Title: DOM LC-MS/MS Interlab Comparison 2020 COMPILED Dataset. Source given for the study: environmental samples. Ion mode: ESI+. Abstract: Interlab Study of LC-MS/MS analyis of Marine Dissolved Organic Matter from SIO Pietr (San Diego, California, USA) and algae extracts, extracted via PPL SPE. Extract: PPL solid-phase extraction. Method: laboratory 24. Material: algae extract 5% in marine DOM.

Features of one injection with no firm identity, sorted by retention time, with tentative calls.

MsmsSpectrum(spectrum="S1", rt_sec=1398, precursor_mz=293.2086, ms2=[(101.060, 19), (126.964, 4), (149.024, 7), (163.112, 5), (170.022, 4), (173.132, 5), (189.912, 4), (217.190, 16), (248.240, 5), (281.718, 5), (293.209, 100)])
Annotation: Ion formula probably C16H30NaO3+. This ion alone may not settle the call.

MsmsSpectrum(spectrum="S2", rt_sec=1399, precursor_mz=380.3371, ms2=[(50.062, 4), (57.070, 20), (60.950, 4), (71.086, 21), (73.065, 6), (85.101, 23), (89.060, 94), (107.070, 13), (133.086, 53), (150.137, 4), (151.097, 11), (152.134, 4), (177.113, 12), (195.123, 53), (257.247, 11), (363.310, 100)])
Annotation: [M+NH4]+ of C20H42O5; probably 3,6,9,12-Tetraoxatetracosan-1-ol, CCCCCCCCCCCCOCCOCCOCCOCCO or a near isomer. Likely class: Organooxygen compounds. Estimated probability 0.81.
Candidates for C20H42O5 [M+NH4]+, with the chance of each: 81% 3,6,9,12-Tetraoxatetracosan-1-ol, CCCCCCCCCCCCOCCOCCOCCOCCO | 6% 2-[2-[2-[2-(3-methylundecoxy)ethoxy]ethoxy]ethoxy]ethanol, CCCCCCCCC(C)CCOCCOCCOCCOCCO | 13% something else
Peaks: 57.070 C4H9+ | 71.086 C5H11+ | 73.065 C4H9O+ | 85.101 C6H13+ | 107.070 C4H11O3+ | 151.097 C6H15O4+ | 195.123 C8H19O5+ (C12H27N lost) | 363.310 C20H43O5+ (NH3 lost)

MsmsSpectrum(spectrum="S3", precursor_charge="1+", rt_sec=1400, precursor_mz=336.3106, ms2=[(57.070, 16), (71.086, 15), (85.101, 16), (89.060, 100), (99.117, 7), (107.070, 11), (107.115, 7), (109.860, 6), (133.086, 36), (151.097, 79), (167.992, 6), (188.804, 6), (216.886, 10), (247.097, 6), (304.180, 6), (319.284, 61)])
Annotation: [M+NH4]+ of C18H38O4; a weak lead is Triethylene Glycol Monododecyl Ether, CCCCCCCCCCCCOCCOCCOCCO or something close to it. Estimated probability 0.57.
Candidates for C18H38O4 [M+NH4]+, with the chance of each: 57% Triethylene Glycol Monododecyl Ether, CCCCCCCCCCCCOCCOCCOCCO | 6% 2-[2-[2-(10-methylundecoxy)ethoxy]ethoxy]ethanol, CC(C)CCCCCCCCCOCCOCCOCCO | 5% 2-[2-[2-(3-methylundecoxy)ethoxy]ethoxy]ethanol, CCCCCCCCC(C)CCOCCOCCOCCO | 4% 2-[2-[2-(9-methylundecoxy)ethoxy]ethoxy]ethanol, CCC(C)CCCCCCCCOCCOCCOCCO | 3% 2-[2-[2-(5-methylundecoxy)ethoxy]ethoxy]ethanol, CCCCCCC(C)CCCCOCCOCCOCCO | 25% something else
Peaks: 57.070 C4H9+ | 71.086 C5H11+ | 85.101 C6H13+ | 99.117 C7H15+ | 107.070 C4H11O3+ | 151.097 C6H15O4+ (C12H27N lost) | 319.284 C18H39O4+ (NH3 lost)

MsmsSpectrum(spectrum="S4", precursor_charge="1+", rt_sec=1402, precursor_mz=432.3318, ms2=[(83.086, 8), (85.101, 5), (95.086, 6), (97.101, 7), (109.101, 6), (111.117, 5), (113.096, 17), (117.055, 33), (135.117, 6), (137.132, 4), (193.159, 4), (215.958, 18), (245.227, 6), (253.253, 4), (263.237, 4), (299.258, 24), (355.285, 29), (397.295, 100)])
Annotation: Ion formula probably C23H46NO6+.
Peaks: 83.086 C6H11+ | 85.101 C6H13+ | 95.086 C7H11+ | 97.101 C7H13+ | 109.101 C8H13+ | 111.117 C8H15+ | 113.096 C7H13O+ | 117.055 C5H9O3+ | 135.117 C10H15+ | 137.132 C10H17+ | 193.159 C13H21O+ | 253.253 C17H33O+ (C6H13NO5 lost) | 299.258 C18H35O3+ (C5H11NO3 lost) | 355.285 C21H39O4+ (C2H7NO2 lost) | 397.295 C23H41O5+ (H2O + NH3 lost)

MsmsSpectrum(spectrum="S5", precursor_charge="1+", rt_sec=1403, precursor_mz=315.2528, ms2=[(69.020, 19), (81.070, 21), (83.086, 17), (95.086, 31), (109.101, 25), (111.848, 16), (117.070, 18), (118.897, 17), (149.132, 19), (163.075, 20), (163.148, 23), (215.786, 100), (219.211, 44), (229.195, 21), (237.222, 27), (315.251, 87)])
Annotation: C18H35O4+; most likely C18H34O4 as [M+H]+. No structure assigned. This scan alone may not settle the call. Estimated probability 0.90.
Peaks: 81.070 C6H9+ | 83.086 C6H11+ | 95.086 C7H11+ | 109.101 C8H13+ | 117.070 C9H9+ (C9H26O4 lost) | 149.132 C11H17+ (C7H18O4 lost) | 163.148 C12H19+ (C6H16O4 lost) | 219.211 C16H27+ (C2H8O4 lost) | 229.195 C17H25+ (CH10O4 lost) | 237.222 C16H29O+ (C2H6O3 lost) | 315.251 C18H35O4+ precursor

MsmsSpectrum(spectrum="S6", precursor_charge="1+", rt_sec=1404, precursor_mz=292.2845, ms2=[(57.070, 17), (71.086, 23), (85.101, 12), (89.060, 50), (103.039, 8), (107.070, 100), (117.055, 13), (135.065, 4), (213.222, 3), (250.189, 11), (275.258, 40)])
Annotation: [M+NH4]+ of C16H34O3; a weak lead is 2-(2-dodecoxyethoxy)ethanol, CCCCCCCCCCCCOCCOCCO or something close to it. Likely class: Organooxygen compounds. Estimated probability 0.55.
Candidates for C16H34O3 [M+NH4]+, with the chance of each: 55% 2-(2-dodecoxyethoxy)ethanol, CCCCCCCCCCCCOCCOCCO | 45% something else
Peaks: 57.070 C4H9+ | 71.086 C5H11+ | 85.101 C6H13+ | 107.070 C4H11O3+ (C12H27N lost) | 275.258 C16H35O3+ (NH3 lost)

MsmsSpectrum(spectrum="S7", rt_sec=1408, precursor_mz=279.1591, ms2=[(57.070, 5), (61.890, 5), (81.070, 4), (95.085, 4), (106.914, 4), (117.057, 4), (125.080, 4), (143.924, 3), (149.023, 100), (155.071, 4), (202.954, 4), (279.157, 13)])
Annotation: C16H23O4+; most likely C16H22O4 as [M+H]+. No structure assigned. Likely class: Benzene and substituted derivatives. Estimated probability 0.96.
Candidates for C16H22O4 [M+H]+, with the chance of each: 30% Dibutyl phthalate, CCCCOC(=O)c1ccccc1C(=O)OCCCC | 8% Diisobutyl phthalate, CC(C)COC(=O)c1ccccc1C(=O)OCC(C)C | 62% something else
Peaks: 57.070 C4H9+ | 149.023 C8H5O3+ (C8H18O lost) | 155.071 C8H11O3+ (C8H12O lost) | 279.157 C16H23O4+ precursor

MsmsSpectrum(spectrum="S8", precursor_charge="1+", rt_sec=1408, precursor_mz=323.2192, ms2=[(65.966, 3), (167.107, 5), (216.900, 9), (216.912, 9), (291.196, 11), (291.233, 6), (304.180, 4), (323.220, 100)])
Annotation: The ion is C17H32NaO4+. This ion alone may not settle the call.

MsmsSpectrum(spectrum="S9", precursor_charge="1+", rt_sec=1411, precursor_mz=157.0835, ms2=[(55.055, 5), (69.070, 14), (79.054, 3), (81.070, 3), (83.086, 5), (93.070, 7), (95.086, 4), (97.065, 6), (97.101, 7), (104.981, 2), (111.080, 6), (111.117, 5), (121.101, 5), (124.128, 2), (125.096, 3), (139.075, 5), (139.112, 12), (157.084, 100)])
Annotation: C6H14NaO3+; most likely C6H14O3 as [M+Na]+. No structure assigned.

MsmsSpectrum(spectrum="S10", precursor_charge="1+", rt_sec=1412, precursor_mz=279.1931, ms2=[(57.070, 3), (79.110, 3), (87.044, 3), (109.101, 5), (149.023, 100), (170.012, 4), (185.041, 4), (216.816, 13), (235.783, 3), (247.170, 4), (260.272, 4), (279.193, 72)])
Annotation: The ion is C15H28NaO3+. This ion alone may not settle the call.

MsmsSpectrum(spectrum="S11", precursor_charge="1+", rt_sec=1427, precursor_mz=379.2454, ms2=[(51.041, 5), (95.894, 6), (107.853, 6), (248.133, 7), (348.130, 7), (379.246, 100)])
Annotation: Ion formula probably C20H36NaO5+. This ion alone may not settle the call.

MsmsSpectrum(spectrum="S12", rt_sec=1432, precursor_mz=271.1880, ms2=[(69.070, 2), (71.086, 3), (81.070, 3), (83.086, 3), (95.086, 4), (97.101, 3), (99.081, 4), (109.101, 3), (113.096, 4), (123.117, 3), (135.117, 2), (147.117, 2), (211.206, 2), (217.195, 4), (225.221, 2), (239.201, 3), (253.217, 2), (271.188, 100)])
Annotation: C13H28NaO4+; most likely C13H28O4 as [M+Na]+. No structure assigned. This ion alone may not settle the call. Estimated probability 0.88.
Peaks: 69.070 C5H9+ | 71.086 C5H11+ | 81.070 C6H9+ (C7H19NaO4 lost) | 83.086 C6H11+ (C7H17NaO4 lost) | 95.086 C7H11+ (C6H17NaO4 lost) | 97.101 C7H13+ (C6H15NaO4 lost) | 99.081 C6H11O+ (C7H17NaO3 lost) | 109.101 C8H13+ (C5H15NaO4 lost) | 113.096 C7H13O+ (C6H15NaO3 lost) | 123.117 C9H15+ (C4H13NaO4 lost) | 135.117 C10H15+ (C3H13NaO4 lost) | 147.117 C11H15+ (C2H13NaO4 lost) | 271.188 C13H28NaO4+ precursor

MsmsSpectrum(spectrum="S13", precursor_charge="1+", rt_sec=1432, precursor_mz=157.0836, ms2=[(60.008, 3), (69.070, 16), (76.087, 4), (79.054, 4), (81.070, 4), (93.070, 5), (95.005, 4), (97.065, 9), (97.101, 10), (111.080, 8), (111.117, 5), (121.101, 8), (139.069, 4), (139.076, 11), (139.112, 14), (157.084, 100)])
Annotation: C6H14NaO3+; most likely C6H14O3 as [M+Na]+. No structure assigned.

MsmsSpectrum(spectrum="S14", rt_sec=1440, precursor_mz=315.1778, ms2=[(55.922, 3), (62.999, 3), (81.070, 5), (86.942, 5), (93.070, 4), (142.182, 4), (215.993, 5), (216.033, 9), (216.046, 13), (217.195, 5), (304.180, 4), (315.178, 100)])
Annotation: By mass alone: 93.070 C7H9+, 81.070 C6H9+.

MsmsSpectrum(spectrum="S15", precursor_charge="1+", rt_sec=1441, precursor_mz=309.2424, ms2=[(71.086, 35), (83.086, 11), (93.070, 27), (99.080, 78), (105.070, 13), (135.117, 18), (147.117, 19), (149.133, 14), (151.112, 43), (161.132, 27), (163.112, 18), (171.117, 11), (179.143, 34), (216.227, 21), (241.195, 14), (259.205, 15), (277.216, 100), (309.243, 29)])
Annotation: Tentatively the lipid FA 18:3;O methyl ester (C19H32O3, [M+H]+). Estimated probability 0.69.
Peaks: 71.086 C5H11+ | 83.086 C6H11+ | 93.070 C7H9+ | 99.080 C6H11O+ | 105.070 C8H9+ | 135.117 C10H15+ (C9H18O3 lost) | 147.117 C11H15+ (C8H18O3 lost) | 149.133 C11H17+ (C8H16O3 lost) | 151.112 C10H15O+ (C9H18O2 lost) | 161.132 C12H17+ (C7H16O3 lost) | 163.112 C11H15O+ (C8H18O2 lost) | 179.143 C12H19O+ (C7H14O2 lost) | 241.195 C18H25+ (CH8O3 lost) | 259.205 C18H27O+ (CH6O2 lost) | 277.216 C18H29O2+ (CH4O lost) | 309.243 C19H33O3+ precursor

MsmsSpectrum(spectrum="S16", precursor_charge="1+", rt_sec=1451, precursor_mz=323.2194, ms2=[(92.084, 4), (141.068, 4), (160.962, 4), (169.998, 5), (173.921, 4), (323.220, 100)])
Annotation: The ion is C17H32NaO4+. This ion alone may not settle the call.

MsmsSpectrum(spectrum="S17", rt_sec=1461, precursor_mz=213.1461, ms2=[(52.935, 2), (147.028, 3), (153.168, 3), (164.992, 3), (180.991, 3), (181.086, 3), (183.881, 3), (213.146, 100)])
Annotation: The ion is C10H22NaO3+. This ion alone may not settle the call.

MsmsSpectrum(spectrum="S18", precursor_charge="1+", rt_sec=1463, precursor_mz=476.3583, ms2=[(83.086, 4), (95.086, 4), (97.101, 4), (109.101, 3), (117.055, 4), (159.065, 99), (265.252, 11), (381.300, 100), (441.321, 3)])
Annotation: Ion formula probably C25H50NO7+.
Peaks: 83.086 C6H11+ | 159.065 C7H11O4+ | 265.252 C18H33O+ | 381.300 C23H41O4+ (C2H9NO3 lost)

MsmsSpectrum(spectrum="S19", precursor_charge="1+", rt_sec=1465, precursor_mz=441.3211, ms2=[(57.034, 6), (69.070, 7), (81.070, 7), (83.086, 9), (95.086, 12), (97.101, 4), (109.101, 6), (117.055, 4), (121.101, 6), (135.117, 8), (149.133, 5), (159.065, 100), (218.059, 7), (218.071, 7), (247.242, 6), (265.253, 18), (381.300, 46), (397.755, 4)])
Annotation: C25H45O6+; most likely C25H44O6 as [M+H]+. No structure assigned. Estimated probability 0.94.
Peaks: 57.034 C3H5O+ | 69.070 C5H9+ | 81.070 C6H9+ | 83.086 C6H11+ | 95.086 C7H11+ | 109.101 C8H13+ | 117.055 C5H9O3+ | 121.101 C9H13+ | 135.117 C10H15+ | 149.133 C11H17+ | 159.065 C7H11O4+ | 247.242 C18H31+ (C7H14O6 lost) | 265.253 C18H33O+ (C7H12O5 lost) | 381.300 C23H41O4+ (C2H4O2 lost)

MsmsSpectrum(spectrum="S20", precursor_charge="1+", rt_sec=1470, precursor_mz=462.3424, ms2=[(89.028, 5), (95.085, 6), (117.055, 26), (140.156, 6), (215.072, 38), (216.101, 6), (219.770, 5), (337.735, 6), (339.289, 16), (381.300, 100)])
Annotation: C24H48NO7+; most likely C24H44O7 as [M+NH4]+. No structure assigned. Estimated probability 0.82.
Peaks: 95.085 C7H11+ | 117.055 C5H9O3+ | 339.289 C21H39O3+ (C3H9NO4 lost) | 381.300 C23H41O4+ (CH7NO3 lost)

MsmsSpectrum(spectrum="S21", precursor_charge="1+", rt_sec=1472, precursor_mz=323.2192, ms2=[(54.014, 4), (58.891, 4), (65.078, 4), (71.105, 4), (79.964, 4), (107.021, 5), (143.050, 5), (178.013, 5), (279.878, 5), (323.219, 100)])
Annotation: The ion is C17H32NaO4+. This ion alone may not settle the call.

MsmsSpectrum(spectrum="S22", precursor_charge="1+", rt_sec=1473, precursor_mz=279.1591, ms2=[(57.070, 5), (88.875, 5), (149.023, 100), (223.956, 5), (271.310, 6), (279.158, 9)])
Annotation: C16H23O4+; most likely C16H22O4 as [M+H]+. No structure assigned. Estimated probability 0.83.
Candidates for C16H22O4 [M+H]+, with the chance of each: 26% Dibutyl phthalate, CCCCOC(=O)c1ccccc1C(=O)OCCCC | 19% Diisobutyl phthalate, CC(C)COC(=O)c1ccccc1C(=O)OCC(C)C | 5% MEHP, CCCCC(CC)COC(=O)c1ccccc1C(=O)O | 4% Octyl hydrogen phthalate, CCCCCCCCOC(=O)c1ccccc1C(=O)O | 46% something else
Peaks: 57.070 C4H9+ | 149.023 C8H5O3+ (C8H18O lost) | 279.158 C16H23O4+ precursor

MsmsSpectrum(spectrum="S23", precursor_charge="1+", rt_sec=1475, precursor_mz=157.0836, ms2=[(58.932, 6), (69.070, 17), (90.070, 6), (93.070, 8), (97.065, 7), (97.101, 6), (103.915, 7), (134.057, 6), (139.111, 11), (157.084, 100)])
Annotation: Ion formula probably C6H14NaO3+. This spectrum alone may not be enough to confirm it.

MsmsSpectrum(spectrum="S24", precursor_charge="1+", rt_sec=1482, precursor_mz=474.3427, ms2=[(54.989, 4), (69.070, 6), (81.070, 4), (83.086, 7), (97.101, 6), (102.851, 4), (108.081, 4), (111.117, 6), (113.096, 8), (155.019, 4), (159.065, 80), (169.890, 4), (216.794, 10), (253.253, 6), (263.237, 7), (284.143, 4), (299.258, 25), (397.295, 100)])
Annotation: Ion formula probably C25H48NO7+.
Peaks: 69.070 C5H9+ | 83.086 C6H11+ | 97.101 C7H13+ | 111.117 C8H15+ | 113.096 C7H13O+ | 159.065 C7H11O4+ | 253.253 C17H33O+ | 263.237 C18H31O+ | 299.258 C18H35O3+ (C7H13NO4 lost) | 397.295 C23H41O5+ (C2H7NO2 lost)

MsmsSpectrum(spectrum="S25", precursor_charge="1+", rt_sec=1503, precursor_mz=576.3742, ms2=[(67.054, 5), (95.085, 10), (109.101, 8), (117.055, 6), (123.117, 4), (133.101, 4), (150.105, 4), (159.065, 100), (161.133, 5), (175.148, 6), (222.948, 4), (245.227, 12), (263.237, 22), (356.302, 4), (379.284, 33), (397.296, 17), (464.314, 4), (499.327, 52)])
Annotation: [M+NH4]+ of C29H50O10; a weak lead is 2,3-diacetyloxypropyl 9,10-diacetyloxyoctadecanoate, CCCCCCCCC(OC(C)=O)C(CCCCCCCC(=O)OCC(COC(C)=O)OC(C)=O)OC(C)=O or something close to it. Estimated probability 0.52.
Candidates for C29H50O10 [M+NH4]+, with the chance of each: 30% 2,3-diacetyloxypropyl 9,10-diacetyloxyoctadecanoate, CCCCCCCCC(OC(C)=O)C(CCCCCCCC(=O)OCC(COC(C)=O)OC(C)=O)OC(C)=O | 6% 1,3-diacetyloxypropan-2-yl 9,10-diacetyloxyoctadecanoate, CCCCCCCCC(OC(C)=O)C(CCCCCCCC(=O)OC(COC(C)=O)COC(C)=O)OC(C)=O | 64% something else
Peaks: 67.054 C5H7+ | 95.085 C7H11+ | 109.101 C8H13+ | 117.055 C5H9O3+ | 123.117 C9H15+ | 133.101 C10H13+ | 159.065 C7H11O4+ | 161.133 C12H17+ | 175.148 C13H19+ | 245.227 C18H29+ | 263.237 C18H31O+ | 379.284 C23H39O4+ (C6H15NO6 lost) | 397.296 C23H41O5+ (C6H13NO5 lost) | 499.327 C27H47O8+ (C2H7NO2 lost)
